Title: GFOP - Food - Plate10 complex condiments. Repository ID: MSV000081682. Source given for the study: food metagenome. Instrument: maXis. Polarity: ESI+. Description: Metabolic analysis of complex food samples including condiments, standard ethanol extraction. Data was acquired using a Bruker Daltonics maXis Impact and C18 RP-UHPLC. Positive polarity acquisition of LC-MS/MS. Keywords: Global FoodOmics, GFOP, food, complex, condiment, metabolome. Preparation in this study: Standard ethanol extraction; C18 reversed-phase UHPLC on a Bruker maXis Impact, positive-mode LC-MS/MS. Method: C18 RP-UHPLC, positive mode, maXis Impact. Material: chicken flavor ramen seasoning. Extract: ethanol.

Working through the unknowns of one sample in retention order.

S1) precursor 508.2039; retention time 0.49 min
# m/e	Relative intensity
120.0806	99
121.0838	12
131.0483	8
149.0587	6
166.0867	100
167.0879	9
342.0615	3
Low-mass fragments fit 166.0867 C9H12NO2+, 120.0806 C8H10N+. Possible markers: 120.0806 (phenylalanine immonium). Formula: undetermined. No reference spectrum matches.

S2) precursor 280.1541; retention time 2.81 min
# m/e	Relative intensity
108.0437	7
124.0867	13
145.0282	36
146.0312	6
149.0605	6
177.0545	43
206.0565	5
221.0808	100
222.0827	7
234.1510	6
Neutral losses: C3H9N to 221.0808. [M]+ of C15H22NO4, probably Feruloylcholine, COc1cc(C=CC(=O)OCC[N+](C)(C)C)ccc1O. Class: Cinnamic acids and derivatives. Estimated probability 0.76.
Chance of each structure for C15H22NO4 [M]+: Feruloylcholine, COc1cc(C=CC(=O)OCC[N+](C)(C)C)ccc1O (76%); COc1ccc(C=CC(=O)OCC[N+](C)(C)C)cc1O (5%); none of these (19%)

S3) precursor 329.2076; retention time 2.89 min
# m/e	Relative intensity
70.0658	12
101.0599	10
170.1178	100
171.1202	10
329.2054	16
Best ion formula, uncertain: C16H29N2O5+. Another ion of the same compound would help confirm this. Estimated probability 0.64.

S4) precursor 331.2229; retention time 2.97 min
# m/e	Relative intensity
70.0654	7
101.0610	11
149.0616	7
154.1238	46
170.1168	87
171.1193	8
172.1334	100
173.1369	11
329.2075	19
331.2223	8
Ion C16H31N2O5+, likely [M+H]+ of C16H30N2O5; structure open. Class: Carboxylic acids and derivatives. A better scan would help confirm this. Estimated probability 0.88.

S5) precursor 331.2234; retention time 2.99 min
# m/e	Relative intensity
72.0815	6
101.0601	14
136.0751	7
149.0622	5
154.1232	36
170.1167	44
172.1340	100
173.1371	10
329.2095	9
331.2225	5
Ion C16H31N2O5+, likely [M+H]+ of C16H30N2O5; structure open. Class: Carboxylic acids and derivatives. A better scan would help confirm this. Estimated probability 0.89.

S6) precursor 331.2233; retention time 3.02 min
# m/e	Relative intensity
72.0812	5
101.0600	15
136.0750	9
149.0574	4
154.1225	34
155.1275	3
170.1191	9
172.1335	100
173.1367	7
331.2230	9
Ion C16H31N2O5+, likely [M+H]+ of C16H30N2O5; structure open. Class: Carboxylic acids and derivatives. A better scan would help confirm this. Estimated probability 0.89.

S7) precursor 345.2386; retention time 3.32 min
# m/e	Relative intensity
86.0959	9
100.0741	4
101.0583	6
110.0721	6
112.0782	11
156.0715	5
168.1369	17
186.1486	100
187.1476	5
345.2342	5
Ion C17H33N2O5+, likely [M+H]+ of C17H32N2O5; structure open. Class: Carboxylic acids and derivatives. Estimated probability 0.79.

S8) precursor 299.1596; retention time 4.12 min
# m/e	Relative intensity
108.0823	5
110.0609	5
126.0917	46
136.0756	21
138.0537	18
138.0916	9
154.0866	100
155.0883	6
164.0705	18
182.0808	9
Low-mass fragments fit 154.0866 C8H12NO2+, 136.0756 C8H10NO+, 126.0917 C7H12NO+. Possible markers: 136.0756 (tyrosine immonium). Ranked ion formulas (unconfirmed): C14H23N2O5+ (67% of fragment height). If right, neutral C14H22N2O5, [M+H]+. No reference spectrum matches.

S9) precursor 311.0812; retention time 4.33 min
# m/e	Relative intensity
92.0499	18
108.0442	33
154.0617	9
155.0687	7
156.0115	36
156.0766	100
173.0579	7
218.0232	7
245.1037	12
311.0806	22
[M+H]+ of C12H14N4O4S, probably Sulfadimethoxine, COc1cc(NS(=O)(=O)c2ccc(N)cc2)nc(OC)n1. Class: Benzene and substituted derivatives. Estimated probability 0.79.
Chance of each structure for C12H14N4O4S [M+H]+: Sulfadimethoxine, COc1cc(NS(=O)(=O)c2ccc(N)cc2)nc(OC)n1 (79%); sulphamoprine, COc1cc(OC)nc(NS(=O)(=O)c2ccc(N)cc2)n1 (9%); Sulfadoxine, COc1ncnc(NS(=O)(=O)c2ccc(N)cc2)c1OC (5%); none of these (7%)

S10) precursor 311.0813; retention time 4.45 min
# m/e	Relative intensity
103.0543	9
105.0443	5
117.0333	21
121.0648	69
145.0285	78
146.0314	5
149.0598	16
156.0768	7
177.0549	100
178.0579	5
[M+H]+ of C12H14N4O4S; a weak lead is Sulfadimethoxine, COc1cc(NS(=O)(=O)c2ccc(N)cc2)nc(OC)n1 or something close to it. Estimated probability 0.53.
Chance of each structure for C12H14N4O4S [M+H]+: Sulfadimethoxine, COc1cc(NS(=O)(=O)c2ccc(N)cc2)nc(OC)n1 (23%); sulphamoprine, COc1cc(OC)nc(NS(=O)(=O)c2ccc(N)cc2)n1 (6%); none of these (71%)

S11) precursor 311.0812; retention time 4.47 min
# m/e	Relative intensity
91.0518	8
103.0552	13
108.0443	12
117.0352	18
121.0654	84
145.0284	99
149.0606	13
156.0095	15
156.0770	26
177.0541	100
[M+H]+ of C12H14N4O4S; a weak lead is Sulfadimethoxine, COc1cc(NS(=O)(=O)c2ccc(N)cc2)nc(OC)n1 or something close to it. Estimated probability 0.53.
Chance of each structure for C12H14N4O4S [M+H]+: Sulfadimethoxine, COc1cc(NS(=O)(=O)c2ccc(N)cc2)nc(OC)n1 (23%); sulphamoprine, COc1cc(OC)nc(NS(=O)(=O)c2ccc(N)cc2)n1 (6%); none of these (71%)

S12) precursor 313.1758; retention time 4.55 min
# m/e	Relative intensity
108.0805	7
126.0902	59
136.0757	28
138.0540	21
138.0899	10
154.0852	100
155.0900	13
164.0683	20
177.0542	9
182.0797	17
Low-mass fragments fit 136.0757 C8H10NO+, 108.0805 C7H10N+. Possible markers: 136.0757 (tyrosine immonium). Formula: undetermined. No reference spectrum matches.

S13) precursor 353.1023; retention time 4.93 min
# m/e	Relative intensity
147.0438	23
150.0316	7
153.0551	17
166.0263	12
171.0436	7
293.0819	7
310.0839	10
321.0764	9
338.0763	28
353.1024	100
Neutral losses: CH4O to 321.0764. Ion C20H17O6+, likely [M+H]+ of C20H16O6; structure open. Estimated probability 0.79.
Chance of each structure for C20H16O6 [M+H]+: COc1cc(C=C2OC(C=Cc3ccc(O)cc3)=CC2=O)cc(O)c1O (36%); none of these (64%)

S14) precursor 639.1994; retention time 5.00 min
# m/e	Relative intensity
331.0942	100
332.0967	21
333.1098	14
Ranked ion formulas (unconfirmed): C21H40N2O18P+ (100% of fragment height). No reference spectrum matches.

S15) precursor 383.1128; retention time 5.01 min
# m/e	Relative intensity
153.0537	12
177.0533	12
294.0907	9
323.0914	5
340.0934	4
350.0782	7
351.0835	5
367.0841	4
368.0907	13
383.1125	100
Neutral losses: C2H4O2 to 323.0914. Formula: undetermined. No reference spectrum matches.
